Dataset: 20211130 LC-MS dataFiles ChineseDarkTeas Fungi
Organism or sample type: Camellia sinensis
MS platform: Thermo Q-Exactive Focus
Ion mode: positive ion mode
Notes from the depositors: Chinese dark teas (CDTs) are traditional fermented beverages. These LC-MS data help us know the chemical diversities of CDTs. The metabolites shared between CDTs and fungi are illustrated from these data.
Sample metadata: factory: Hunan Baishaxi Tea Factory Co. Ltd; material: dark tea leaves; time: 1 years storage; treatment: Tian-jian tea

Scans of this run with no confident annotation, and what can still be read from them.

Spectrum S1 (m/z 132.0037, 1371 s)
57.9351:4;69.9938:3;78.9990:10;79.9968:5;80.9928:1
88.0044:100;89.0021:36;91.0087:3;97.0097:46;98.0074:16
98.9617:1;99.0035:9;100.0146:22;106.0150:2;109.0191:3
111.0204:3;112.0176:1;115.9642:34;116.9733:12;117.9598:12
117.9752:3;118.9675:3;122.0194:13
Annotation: Probably not a sample metabolite as such: salt cluster ion, C3H4NO2Na2+. This scan alone may not settle the call.

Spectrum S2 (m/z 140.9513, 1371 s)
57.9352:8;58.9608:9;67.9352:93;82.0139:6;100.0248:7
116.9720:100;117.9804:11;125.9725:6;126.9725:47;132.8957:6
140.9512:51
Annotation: Reads as inorganic or metal-containing ion.

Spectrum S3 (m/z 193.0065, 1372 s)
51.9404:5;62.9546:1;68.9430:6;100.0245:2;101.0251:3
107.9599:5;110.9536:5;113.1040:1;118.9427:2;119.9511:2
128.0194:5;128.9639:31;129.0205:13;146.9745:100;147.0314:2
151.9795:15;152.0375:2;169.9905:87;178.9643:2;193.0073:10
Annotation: Reads as inorganic or metal-containing ion.

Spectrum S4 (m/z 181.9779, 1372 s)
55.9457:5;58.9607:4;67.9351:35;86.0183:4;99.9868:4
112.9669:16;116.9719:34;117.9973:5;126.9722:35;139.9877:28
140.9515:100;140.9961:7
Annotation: Reads as inorganic or metal-containing ion.

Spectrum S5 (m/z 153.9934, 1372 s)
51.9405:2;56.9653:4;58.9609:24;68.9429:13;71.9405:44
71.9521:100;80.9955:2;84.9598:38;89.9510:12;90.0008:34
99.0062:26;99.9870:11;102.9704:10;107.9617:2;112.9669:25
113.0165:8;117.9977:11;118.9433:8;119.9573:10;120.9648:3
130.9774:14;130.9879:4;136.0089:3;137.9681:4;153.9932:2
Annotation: Reads as inorganic or metal-containing ion.

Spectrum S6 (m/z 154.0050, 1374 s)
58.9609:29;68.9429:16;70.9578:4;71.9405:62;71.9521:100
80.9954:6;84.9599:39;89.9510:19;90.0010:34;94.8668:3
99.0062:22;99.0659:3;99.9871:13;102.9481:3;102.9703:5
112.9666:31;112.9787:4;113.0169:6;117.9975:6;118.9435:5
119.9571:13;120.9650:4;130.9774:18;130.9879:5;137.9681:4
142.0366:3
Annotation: Reads as inorganic or metal-containing ion.

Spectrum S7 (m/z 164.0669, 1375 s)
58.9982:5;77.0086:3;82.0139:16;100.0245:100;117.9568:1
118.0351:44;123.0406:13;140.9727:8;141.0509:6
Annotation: Probably not a sample metabolite as such: magnesium adduct ion, MgC6H10N3O+.

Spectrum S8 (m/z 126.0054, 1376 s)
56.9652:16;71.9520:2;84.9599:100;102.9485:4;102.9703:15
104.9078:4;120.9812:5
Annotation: Reads as inorganic or metal-containing ion.
